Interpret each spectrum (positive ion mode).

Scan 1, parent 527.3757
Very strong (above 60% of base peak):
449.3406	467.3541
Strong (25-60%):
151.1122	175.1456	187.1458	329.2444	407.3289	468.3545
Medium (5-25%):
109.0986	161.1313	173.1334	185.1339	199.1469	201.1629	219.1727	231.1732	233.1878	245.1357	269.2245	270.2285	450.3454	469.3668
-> Composition C33H51O5+; not identified further. A better scan would help confirm this. Confidence 0.91. Observed at 7.8 min.
Peak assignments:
  151.1122: C10H15O+
  161.1313: C12H17+
  173.1334: C13H17+
  199.1469: C15H19+
  201.1629: C15H21+
  219.1727: C15H23O+
  231.1732: C16H23O+
  269.2245: C20H29+
  407.3289: C29H43O+
  449.3406: C31H45O2+ (C2H6O3 lost)
  467.3541: C31H47O3+ (C2H4O2 lost)
  469.3668: C31H49O3+ (C2H2O2 lost)
Possible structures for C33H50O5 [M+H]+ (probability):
  COC(=O)C12CCC3(C)C(=CCC4C5(C)CCC(=O)C(C)(C)C5CCC43C)C1CC(C)(C)C(OC(C)=O)C2 (0.16)
  other (0.84)

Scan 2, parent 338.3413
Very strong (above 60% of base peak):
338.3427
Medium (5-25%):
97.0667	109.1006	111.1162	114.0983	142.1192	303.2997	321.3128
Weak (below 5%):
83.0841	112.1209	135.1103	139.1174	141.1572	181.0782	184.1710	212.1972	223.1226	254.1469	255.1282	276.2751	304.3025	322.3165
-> Best ion formula, uncertain: C22H44NO+. Observed at 8.3 min.

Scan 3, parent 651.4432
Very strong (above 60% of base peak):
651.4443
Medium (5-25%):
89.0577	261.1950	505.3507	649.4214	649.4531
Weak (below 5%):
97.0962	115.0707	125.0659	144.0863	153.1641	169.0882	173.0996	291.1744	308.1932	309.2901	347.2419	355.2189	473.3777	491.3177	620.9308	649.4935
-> Best ion formula, uncertain: C35H64NaO9+. This ion alone may not settle the call. Observed at 8.0 min.

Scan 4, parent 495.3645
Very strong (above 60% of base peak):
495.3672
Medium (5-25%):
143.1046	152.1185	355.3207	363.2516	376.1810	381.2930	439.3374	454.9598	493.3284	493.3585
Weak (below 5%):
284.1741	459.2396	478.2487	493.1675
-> Composition C27H52NaO6+; not identified further. This ion alone may not settle the call. Observed at 7.7 min.

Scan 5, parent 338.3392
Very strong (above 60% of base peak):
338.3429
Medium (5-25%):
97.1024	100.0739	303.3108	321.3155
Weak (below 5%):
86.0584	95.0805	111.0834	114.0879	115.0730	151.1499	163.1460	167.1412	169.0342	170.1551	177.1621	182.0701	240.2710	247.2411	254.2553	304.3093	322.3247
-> Composition C22H44NO+; not identified further. A better scan would help confirm this. Observed at 8.3 min.

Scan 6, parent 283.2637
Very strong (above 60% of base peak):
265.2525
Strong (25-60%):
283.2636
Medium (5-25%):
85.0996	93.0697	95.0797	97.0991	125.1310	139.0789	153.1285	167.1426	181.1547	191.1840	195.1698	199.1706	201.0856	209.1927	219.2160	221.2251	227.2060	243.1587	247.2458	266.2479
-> Ion C18H35O2+, likely [M+H]+ of C18H34O2; structure open. Confidence 0.83. Observed at 7.6 min.
Peak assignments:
  93.0697: C7H9+
  167.1426: C11H19O+
  199.1706: C12H23O2+ (C6H12 lost)
  221.2251: C16H29+ (C2H6O2 lost)
  265.2525: C18H33O+ (H2O lost)
  283.2636: C18H35O2+ precursor

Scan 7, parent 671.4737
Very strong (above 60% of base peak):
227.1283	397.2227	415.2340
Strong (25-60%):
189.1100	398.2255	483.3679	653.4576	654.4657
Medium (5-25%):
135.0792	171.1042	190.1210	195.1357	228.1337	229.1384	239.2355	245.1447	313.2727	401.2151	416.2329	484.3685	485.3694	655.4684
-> Best ion formula, uncertain: C37H67O10+. Observed at 8.1 min.
Peak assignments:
  135.0792: C9H11O+
  227.1283: C12H19O4+
  239.2355: C16H31O+
  313.2727: C19H37O3+
  397.2227: C21H33O7+
  401.2151: C20H33O8+
  415.2340: C21H35O8+
  483.3679: C28H51O6+
  653.4576: C37H65O9+ (H2O lost)
  654.4657: C37H66O9+•

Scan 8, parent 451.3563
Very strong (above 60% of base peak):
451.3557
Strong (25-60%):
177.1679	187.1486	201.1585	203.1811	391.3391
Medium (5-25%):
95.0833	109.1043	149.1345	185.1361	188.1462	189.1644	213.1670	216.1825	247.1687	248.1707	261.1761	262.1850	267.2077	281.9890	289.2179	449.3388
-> Composition C31H47O2+; not identified further. Observed at 7.9 min.

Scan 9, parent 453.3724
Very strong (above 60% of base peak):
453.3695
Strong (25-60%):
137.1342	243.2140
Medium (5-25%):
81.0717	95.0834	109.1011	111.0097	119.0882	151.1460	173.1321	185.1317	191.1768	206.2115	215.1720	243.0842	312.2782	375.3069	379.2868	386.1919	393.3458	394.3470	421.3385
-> Best ion formula, uncertain: C31H49O2+. Much of the strong signal is not assigned to this ion. Observed at 8.8 min.

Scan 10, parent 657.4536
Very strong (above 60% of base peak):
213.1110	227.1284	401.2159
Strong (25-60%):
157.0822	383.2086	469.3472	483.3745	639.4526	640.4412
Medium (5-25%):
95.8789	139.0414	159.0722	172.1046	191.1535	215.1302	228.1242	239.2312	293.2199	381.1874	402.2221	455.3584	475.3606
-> Composition C36H65O10+; not identified further. A better scan would help confirm this. Observed at 7.9 min.

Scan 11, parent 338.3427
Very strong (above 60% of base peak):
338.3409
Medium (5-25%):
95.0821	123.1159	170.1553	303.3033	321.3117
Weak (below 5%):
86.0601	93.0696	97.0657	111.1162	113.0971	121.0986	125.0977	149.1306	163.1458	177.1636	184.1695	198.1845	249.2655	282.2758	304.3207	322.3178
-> Composition C22H44NO+; not identified further. A better scan would help confirm this. Observed at 8.3 min.

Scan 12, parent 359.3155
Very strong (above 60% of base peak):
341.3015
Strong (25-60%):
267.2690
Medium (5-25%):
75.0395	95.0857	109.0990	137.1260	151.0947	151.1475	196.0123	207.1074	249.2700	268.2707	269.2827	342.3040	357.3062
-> Composition C21H43O4+; not identified further. A better scan would help confirm this. Observed at 7.7 min.

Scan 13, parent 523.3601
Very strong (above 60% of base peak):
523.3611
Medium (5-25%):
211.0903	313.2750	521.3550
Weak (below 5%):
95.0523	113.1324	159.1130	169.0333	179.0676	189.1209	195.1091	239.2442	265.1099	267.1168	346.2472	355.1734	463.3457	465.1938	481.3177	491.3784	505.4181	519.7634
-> Composition C28H52NaO7+; not identified further. This ion alone may not settle the call. Observed at 7.6 min.

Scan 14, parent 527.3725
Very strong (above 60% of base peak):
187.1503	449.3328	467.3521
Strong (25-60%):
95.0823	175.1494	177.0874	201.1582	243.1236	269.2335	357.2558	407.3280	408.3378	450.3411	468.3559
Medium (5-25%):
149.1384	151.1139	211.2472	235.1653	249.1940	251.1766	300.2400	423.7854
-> Best ion formula, uncertain: C33H51O5+. A better scan would help confirm this. Much of the strong signal is not assigned to this ion. Observed at 7.8 min.

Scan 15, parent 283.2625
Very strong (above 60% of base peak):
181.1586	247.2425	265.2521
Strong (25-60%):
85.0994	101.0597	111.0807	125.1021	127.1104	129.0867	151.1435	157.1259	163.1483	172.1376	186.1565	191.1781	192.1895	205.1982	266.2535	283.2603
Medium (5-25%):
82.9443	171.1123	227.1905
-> Composition C18H35O2+; not identified further. Much of the strong signal is not assigned to this ion. Observed at 7.6 min.

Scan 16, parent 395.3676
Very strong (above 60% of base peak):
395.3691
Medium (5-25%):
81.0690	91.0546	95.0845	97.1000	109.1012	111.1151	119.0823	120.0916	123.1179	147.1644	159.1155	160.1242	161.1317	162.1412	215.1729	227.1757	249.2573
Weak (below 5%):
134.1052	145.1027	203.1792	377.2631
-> Composition C29H47+; not identified further. A better scan would help confirm this. Confidence 0.91. Observed at 8.3 min.
Peak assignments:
  81.0690: C6H9+
  91.0546: C7H7+
  95.0845: C7H11+
  97.1000: C7H13+
  109.1012: C8H13+
  123.1179: C9H15+
  159.1155: C12H15+
  160.1242: C12H16+•
  161.1317: C12H17+
  162.1412: C12H18+•
  203.1792: C15H23+
  249.2573: C18H33+
  395.3691: C29H47+ precursor
Possible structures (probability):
  CCC(C=CC1CC23CCC4C(CC=C5CC(C)CCC54C)C2CCC13)C(C)C as [M+H]+ (0.04)
  CC(C=CC1CCCCC1)C1CCC2C3CC=C4CCCCC4(C)C3CCC12C as [M+H]+ (0.04)
  CCC(C=CC(C)C1CCC2C3CC=C4C=CCCC4(C)C3CCC12C)C(C)C as [M+H]+ (0.04)
  Ikshusterol, CCC(CCC(C)C1CCC2C3C(O)C=C4CC(O)CCC4(C)C3CCC12C)C(C)C as [M+H-2H2O]+ (0.03)
  other (0.85)

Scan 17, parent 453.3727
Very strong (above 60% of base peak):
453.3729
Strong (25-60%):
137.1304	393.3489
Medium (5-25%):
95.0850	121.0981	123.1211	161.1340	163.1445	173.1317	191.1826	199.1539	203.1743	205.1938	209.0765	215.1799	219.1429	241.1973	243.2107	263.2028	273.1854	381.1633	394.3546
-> Composition C31H49O2+; not identified further. Observed at 8.8 min.

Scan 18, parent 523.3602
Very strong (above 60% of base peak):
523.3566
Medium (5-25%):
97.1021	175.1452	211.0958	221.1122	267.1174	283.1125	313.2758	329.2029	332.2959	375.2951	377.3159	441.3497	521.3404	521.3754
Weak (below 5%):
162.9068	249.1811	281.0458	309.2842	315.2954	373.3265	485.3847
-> Composition C28H52NaO7+; not identified further. A better scan would help confirm this. Observed at 7.6 min.

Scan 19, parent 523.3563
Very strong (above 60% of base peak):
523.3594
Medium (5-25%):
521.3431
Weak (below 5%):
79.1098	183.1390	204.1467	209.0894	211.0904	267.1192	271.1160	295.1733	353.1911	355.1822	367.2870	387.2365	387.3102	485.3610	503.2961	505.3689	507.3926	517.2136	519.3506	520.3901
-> Best ion formula, uncertain: C28H52NaO7+. A better scan would help confirm this. Observed at 7.7 min.

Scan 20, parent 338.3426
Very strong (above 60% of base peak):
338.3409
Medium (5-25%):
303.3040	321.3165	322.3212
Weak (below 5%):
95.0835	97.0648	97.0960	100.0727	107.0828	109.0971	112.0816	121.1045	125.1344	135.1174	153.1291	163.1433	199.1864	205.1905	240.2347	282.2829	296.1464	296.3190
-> Composition C22H44NO+; not identified further. Observed at 8.3 min.

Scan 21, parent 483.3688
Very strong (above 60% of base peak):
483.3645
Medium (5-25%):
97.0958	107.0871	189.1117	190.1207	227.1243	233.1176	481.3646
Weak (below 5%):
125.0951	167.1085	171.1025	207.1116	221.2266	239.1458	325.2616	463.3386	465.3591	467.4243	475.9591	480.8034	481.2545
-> Best ion formula, uncertain: C28H51O6+. Possibly formed in the source. Observed at 7.7 min.

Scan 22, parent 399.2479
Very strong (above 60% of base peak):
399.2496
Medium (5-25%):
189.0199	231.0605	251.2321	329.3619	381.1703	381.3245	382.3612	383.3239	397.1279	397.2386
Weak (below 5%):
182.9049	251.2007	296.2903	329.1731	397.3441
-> Best ion formula, uncertain: C23H36NaO4+. A better scan would help confirm this. Observed at 8.0 min.

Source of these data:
Sample origin: Homo sapiens
Mass spectrometer: maXis
Preparation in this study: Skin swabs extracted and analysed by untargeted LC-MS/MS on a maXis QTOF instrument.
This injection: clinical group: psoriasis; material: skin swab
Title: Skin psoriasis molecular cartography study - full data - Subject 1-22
